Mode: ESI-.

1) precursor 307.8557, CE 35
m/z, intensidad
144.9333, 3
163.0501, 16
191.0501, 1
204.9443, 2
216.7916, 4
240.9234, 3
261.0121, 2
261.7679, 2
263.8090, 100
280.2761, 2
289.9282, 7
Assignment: Likely inorganic or metal-containing ion. (p = 0.65). Eluted at 425 s.

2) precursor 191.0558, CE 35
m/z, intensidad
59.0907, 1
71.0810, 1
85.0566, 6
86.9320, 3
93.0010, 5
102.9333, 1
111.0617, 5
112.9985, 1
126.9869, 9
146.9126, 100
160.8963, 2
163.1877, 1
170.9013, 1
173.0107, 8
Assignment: Tentative composition C7H11O6-. This scan alone may not settle the call. Much of the strong signal is not assigned to this ion. The spectrum may be mixed. Eluted at 435 s.

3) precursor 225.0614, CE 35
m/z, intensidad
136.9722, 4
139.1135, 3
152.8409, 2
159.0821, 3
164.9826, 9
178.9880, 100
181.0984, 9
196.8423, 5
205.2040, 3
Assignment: Tentative composition C7H13O8-. Much of the strong signal is not assigned to this ion. Eluted at 434 s.

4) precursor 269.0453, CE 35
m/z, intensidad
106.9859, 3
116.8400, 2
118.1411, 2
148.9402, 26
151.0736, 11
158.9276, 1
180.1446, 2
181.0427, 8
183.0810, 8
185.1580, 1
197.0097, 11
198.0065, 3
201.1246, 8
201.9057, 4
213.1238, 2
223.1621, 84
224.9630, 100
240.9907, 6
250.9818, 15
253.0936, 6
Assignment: Tentative composition C15H9O5-. This scan alone may not settle the call. Much of the strong signal is not assigned to this ion. Eluted at 449 s.

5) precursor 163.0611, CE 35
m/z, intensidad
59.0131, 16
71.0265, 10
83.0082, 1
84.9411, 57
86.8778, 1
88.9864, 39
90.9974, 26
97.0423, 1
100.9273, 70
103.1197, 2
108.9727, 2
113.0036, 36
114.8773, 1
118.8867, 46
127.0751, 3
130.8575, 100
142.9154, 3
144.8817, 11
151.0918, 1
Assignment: Tentative composition C6H11O5-. Much of the strong signal is not assigned to this ion. Eluted at 451 s.

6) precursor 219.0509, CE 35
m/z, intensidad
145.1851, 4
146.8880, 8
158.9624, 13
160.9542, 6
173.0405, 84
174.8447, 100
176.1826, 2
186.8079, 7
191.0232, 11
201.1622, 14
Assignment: Tentative composition C8H11O7-. Much of the strong signal is not assigned to this ion. Eluted at 431 s.

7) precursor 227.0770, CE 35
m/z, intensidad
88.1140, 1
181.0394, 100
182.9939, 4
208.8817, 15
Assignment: Tentative composition C7H15O8-. This scan alone may not settle the call. Much of the strong signal is not assigned to this ion. Eluted at 430 s.

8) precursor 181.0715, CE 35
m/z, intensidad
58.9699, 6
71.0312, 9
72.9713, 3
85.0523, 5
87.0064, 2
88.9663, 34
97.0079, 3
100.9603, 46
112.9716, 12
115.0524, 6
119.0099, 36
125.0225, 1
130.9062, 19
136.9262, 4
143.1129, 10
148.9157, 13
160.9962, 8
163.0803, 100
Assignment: Tentative composition C6H13O6-. This scan alone may not settle the call. Much of the strong signal is not assigned to this ion. Eluted at 446 s.

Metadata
Listed for the study as a whole: Petroselinum crispum, blank sample
Instrument: LTQ-FT (Thermo Fisher Scientific)
Run details: treatment: greenhouse grown, 34S labeled; tissue: shoot; organism: Petroselinum crispum; cultivar: Paramount
Study: LC-MS analysis of parsley
